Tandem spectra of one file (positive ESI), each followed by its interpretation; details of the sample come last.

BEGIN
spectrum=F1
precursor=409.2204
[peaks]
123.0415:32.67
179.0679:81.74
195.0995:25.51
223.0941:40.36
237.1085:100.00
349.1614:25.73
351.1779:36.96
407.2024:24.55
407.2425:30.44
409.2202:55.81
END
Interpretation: Best ion formula, uncertain: C23H29N4O3+. This scan alone may not settle the call. Elutes at 672 s.

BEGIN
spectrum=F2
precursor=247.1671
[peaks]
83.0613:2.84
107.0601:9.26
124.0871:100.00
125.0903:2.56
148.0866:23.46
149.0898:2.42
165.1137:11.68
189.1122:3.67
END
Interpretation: Best ion formula, uncertain: C12H19N6+. Confidence 0.74. Elutes at 657 s.
Annotated peaks: 165.1137: C8H13N4+; 148.0866: C8H10N3+; 124.0871: C6H10N3+; 107.0601: C6H7N2+

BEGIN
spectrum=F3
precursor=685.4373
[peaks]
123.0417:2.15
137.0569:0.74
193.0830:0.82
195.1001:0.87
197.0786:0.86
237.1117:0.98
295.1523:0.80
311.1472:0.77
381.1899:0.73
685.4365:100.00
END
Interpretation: Composition C42H63NaO4P+; not identified further. This ion alone may not settle the call. Elutes at 660 s.

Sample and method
Organism: Ceratotherium simum simum
MS platform: maXis
Preparation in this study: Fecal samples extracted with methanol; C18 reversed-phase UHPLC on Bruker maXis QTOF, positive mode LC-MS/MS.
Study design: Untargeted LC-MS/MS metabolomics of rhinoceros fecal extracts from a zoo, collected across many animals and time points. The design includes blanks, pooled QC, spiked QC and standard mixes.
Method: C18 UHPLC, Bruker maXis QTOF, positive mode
Material: feces
Extract: methanol
Study: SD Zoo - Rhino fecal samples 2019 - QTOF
Keywords: rhino, transition, fecal metabolome
